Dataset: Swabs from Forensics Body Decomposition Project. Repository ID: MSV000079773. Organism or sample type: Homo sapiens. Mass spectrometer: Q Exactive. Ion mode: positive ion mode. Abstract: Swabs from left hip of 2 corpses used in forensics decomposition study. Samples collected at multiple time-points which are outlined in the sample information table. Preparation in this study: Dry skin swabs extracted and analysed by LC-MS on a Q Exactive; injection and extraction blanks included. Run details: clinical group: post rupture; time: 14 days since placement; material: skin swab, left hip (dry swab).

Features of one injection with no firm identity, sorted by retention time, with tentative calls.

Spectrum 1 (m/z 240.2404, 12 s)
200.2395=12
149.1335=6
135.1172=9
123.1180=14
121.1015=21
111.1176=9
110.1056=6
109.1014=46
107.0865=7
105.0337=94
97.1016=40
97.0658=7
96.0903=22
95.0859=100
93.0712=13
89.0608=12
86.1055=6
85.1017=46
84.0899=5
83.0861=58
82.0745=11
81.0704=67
Ion C16H31O+, likely [M+H-H2O]+ of C16H32O2; structure open. The selected precursor is its M+1 isotope peak. (p = 0.89)

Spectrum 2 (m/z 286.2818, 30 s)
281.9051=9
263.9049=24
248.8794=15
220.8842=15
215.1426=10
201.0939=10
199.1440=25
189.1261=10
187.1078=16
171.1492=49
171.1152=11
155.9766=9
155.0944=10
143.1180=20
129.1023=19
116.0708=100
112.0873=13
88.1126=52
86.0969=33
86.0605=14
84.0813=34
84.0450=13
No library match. No confident formula. Low-mass fragments fit 86.0969 C5H12N+, 86.0605 C4H8NO+, 84.0813 C5H10N+, 84.0450 C4H6NO+.

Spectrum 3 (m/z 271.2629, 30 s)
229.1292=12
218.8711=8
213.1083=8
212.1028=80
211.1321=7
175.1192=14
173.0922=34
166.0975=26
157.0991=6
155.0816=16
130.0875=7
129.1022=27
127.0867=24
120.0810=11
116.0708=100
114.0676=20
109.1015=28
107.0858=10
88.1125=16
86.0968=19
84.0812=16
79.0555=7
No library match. No confident formula.

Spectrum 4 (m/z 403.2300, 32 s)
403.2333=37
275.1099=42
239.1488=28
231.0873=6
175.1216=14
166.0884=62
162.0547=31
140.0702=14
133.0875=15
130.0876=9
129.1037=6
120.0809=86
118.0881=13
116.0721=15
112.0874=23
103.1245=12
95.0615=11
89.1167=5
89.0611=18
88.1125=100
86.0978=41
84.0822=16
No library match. No confident formula. Low-mass fragments fit 120.0809 C8H10N+, 88.1125 C5H14N+.

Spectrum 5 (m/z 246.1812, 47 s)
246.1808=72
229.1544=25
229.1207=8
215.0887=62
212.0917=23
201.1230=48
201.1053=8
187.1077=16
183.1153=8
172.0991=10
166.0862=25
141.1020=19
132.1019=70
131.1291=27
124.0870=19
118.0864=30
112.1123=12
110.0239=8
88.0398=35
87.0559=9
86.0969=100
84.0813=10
Ion formula probably C11H24N3O3+. Likely class: Carboxylic acids and derivatives. (p = 0.54).
Peak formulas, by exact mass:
84.0813 C5H10N+
86.0969 C5H12N+
87.0559 C3H7N2O+
88.0398 C3H6NO2+
110.0239 C5H4NO2+
112.1123 C7H14N+
118.0864 C5H12NO2+
124.0870 C6H10N3+
132.1019 C6H14NO2+
141.1020 C7H13N2O+
187.1077 C8H15N2O3+ (C3H9N lost)
201.1230 C9H17N2O3+ (C2H7N lost)
229.1544 C11H21N2O3+ (NH3 lost)
246.1808 C11H24N3O3+ (precursor)

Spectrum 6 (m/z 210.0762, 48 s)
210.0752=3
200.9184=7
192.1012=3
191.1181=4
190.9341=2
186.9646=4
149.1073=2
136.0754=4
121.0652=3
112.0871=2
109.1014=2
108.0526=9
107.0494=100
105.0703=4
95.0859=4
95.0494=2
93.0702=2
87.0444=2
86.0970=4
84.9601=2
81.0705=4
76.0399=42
Likely 4-Hydroxyphenylacetylglycine, O=C(O)CNC(=O)Cc1ccc(O)cc1 (C10H11NO4, [M+H]+). (p = 0.80).
Chance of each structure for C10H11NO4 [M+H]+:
0.80 4-Hydroxyphenylacetylglycine, O=C(O)CNC(=O)Cc1ccc(O)cc1
0.20 something else
Peak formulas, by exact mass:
76.0399 C2H6NO2+
95.0859 C7H11+
107.0494 C7H7O+ hydroxybenzyl
210.0752 C10H12NO4+ (precursor)

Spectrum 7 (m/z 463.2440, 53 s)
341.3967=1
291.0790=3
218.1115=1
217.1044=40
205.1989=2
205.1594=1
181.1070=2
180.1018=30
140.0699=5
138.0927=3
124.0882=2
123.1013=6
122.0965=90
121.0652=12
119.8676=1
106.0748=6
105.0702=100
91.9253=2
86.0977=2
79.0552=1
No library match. No confident formula. Low-mass fragments fit 122.0965 C8H12N+, 121.0652 C8H9O+, 105.0702 C8H9+.

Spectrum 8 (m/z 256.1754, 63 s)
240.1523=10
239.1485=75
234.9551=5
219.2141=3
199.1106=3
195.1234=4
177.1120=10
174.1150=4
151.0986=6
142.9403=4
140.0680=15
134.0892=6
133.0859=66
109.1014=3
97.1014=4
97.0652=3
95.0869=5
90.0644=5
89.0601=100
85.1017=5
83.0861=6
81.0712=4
[M+NH4]+ of C10H22O6; best candidate, uncertain: pentaethylene glycol, OCCOCCOCCOCCOCCO. (p = 0.53).
Chance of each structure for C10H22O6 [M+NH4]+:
0.53 pentaethylene glycol, OCCOCCOCCOCCOCCO
0.47 something else
Peak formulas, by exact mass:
83.0861 C6H11+
85.1017 C6H13+
89.0601 C4H9O2+
97.1014 C7H13+
177.1120 C8H17O4+ (C2H9NO2 lost)
239.1485 C10H23O6+ (NH3 lost)

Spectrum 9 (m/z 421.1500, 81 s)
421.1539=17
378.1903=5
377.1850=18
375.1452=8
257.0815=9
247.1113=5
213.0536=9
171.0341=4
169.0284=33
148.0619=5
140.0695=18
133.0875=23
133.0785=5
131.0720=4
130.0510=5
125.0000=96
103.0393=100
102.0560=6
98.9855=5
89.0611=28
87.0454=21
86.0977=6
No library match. No confident formula. Low-mass fragments fit 103.0393 C4H7O3+, 102.0560 C4H8NO2+.

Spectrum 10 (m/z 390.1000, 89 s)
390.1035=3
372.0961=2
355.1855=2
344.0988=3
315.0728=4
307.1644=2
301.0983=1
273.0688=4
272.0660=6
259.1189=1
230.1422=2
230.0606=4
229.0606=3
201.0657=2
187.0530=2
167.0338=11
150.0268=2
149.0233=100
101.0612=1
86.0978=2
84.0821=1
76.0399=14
Ion formula probably C19H20NO6S+. (p = 0.55).
Peak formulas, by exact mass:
76.0399 C2H6NO2+
149.0233 C8H5O3+
167.0338 C8H7O4+
390.1035 C19H20NO6S+ (precursor)

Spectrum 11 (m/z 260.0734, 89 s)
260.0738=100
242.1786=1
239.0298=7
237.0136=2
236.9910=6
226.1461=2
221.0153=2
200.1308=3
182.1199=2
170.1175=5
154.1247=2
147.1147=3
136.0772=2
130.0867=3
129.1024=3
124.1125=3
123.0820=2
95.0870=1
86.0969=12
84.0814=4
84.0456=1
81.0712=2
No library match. No confident formula. Low-mass fragments fit 130.0867 C6H12NO2+.

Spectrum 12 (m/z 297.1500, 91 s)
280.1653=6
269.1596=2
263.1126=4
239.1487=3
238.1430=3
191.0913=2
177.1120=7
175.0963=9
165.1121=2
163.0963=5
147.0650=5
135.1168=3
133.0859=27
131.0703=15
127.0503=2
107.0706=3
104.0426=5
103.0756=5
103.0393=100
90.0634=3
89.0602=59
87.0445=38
Likely magnesium adduct ion: MgC10H24N3O4Na+. (p = 0.57)

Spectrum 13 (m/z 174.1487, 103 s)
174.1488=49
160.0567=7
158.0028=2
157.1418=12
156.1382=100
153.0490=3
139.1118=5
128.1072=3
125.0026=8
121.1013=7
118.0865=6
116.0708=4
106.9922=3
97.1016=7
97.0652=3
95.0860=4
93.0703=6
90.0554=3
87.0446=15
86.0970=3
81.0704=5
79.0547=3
[M+H]+ of C9H19NO2; best candidate, uncertain: 9-aminononanoic acid, NCCCCCCCCC(=O)O. (p = 0.63).
Chance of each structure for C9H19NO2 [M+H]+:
0.63 9-aminononanoic acid, NCCCCCCCCC(=O)O
0.37 something else
Peak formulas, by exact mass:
81.0704 C6H9+ (C3H11NO2 lost)
87.0446 C4H7O2+ (C5H13N lost)
93.0703 C7H9+ (C2H11NO2 lost)
97.1016 C7H13+ (C2H7NO2 lost)
116.0708 C5H10NO2+ (C4H10 lost)
118.0865 C5H12NO2+ (C4H8 lost)
139.1118 C9H15O+ (H2O + NH3 lost)
156.1382 C9H18NO+ (H2O lost)
174.1488 C9H20NO2+ (precursor)

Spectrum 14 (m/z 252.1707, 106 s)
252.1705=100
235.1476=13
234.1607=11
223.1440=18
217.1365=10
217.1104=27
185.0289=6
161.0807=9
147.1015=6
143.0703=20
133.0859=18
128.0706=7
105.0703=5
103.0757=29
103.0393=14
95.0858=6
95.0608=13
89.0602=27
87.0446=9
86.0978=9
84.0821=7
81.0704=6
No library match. No confident formula. Losses from the precursor: H2O to 234.1607. Low-mass fragments fit 105.0703 C8H9+, 103.0757 C5H11O2+, 95.0858 C7H11+, 95.0608 C5H7N2+, 89.0602 C4H9O2+, 87.0446 C4H7O2+, 81.0704 C6H9+.

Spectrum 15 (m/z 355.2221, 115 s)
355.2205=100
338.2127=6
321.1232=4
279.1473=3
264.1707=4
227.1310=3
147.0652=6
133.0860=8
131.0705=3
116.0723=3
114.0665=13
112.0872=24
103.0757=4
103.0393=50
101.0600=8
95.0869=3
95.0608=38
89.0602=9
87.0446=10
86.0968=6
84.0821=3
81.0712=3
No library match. No confident formula. Low-mass fragments fit 114.0665 C4H8N3O+, 103.0757 C5H11O2+, 103.0393 C4H7O3+, 101.0600 C5H9O2+, 95.0608 C5H7N2+, 89.0602 C4H9O2+, 87.0446 C4H7O2+, 86.0968 C5H12N+.

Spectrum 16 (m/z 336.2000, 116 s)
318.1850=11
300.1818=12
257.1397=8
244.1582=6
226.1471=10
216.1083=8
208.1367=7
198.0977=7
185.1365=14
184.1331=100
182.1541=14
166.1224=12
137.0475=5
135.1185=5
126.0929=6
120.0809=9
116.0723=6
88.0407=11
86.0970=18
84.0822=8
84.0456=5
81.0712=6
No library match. Tentative formulas, best first: C15H30NO7+ (score 0.22, explains 50%). Low-mass fragments fit 120.0809 C8H10N+, 86.0970 C5H12N+.

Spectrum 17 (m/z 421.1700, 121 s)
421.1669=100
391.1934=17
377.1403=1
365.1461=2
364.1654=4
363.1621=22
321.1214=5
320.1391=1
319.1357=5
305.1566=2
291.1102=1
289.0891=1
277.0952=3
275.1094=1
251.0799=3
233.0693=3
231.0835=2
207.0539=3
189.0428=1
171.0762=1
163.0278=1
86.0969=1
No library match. No confident formula. Low-mass fragments fit 171.0762 C7H11N2O3+, 86.0969 C5H12N+.

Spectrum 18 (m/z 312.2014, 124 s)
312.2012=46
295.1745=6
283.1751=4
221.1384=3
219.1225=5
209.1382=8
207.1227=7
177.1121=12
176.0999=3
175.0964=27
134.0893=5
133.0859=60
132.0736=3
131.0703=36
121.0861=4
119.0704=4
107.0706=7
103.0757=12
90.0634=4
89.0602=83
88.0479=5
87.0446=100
Ion C13H30NO7+, likely [M+NH4]+ of C13H26O7; structure open. (p = 0.80).
Chance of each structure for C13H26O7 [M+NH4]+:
0.29 COCCOCCOCCOCCOCCC(=O)OC
0.04 OCCOCCOCCOCCOCCOCC1CO1
0.04 COCCOCCOCCOCCOCCOCC=O
0.63 something else
Peak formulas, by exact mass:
87.0446 C4H7O2+
89.0602 C4H9O2+
103.0757 C5H11O2+
107.0706 C4H11O3+
131.0703 C6H11O3+
177.1121 C8H17O4+
207.1227 C9H19O5+
209.1382 C9H21O5+
219.1225 C10H19O5+ (C3H11NO2 lost)
295.1745 C13H27O7+ (NH3 lost)
312.2012 C13H30NO7+ (precursor)

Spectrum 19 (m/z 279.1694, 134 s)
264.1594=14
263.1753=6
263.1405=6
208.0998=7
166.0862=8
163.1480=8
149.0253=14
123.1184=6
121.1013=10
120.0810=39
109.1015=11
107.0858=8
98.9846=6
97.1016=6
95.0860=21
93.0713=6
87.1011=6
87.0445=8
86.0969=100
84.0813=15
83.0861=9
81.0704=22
Likely H-Leu-Phe-OH, CC(C)CC(N)C(=O)NC(Cc1ccccc1)C(=O)O or a close isomer (C15H22N2O3, [M+H]+). Likely class: Carboxylic acids and derivatives. (p = 0.73).
Peak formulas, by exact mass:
81.0704 C6H9+
83.0861 C6H11+
84.0813 C5H10N+
86.0969 C5H12N+
87.0445 C4H7O2+
95.0860 C7H11+
97.1016 C7H13+
107.0858 C8H11+
109.1015 C8H13+
120.0810 C8H10N+
163.1480 C12H19+
166.0862 C9H12NO2+
263.1405 C14H19N2O3+ (CH4 lost)

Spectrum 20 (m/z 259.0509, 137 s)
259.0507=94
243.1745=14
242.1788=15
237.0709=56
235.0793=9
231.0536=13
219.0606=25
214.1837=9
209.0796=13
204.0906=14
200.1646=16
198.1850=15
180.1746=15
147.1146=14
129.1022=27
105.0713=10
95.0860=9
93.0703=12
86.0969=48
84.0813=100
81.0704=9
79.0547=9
Ion formula probably C11H12N2NaO2S+. Another ion of the same compound would help confirm this.

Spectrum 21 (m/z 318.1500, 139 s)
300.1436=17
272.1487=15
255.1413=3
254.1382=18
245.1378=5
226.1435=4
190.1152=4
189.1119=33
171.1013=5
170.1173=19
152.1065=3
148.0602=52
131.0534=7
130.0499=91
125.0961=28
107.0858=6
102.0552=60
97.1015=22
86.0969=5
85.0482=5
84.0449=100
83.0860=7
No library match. Tentative formulas, best first: C18H21FNO3+ (score 0.31, explains 63%). Low-mass fragments fit 130.0499 C5H8NO3+, 107.0858 C8H11+, 102.0552 C4H8NO2+, 97.1015 C7H13+, 84.0449 C4H6NO+, 83.0860 C6H11+.

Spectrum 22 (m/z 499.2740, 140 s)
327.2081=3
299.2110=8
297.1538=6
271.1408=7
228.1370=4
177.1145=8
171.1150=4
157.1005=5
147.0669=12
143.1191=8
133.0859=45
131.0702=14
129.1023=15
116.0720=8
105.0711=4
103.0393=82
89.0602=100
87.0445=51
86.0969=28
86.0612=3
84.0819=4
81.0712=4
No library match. No confident formula. Low-mass fragments fit 103.0393 C4H7O3+, 89.0602 C4H9O2+, 87.0445 C4H7O2+, 86.0969 C5H12N+.
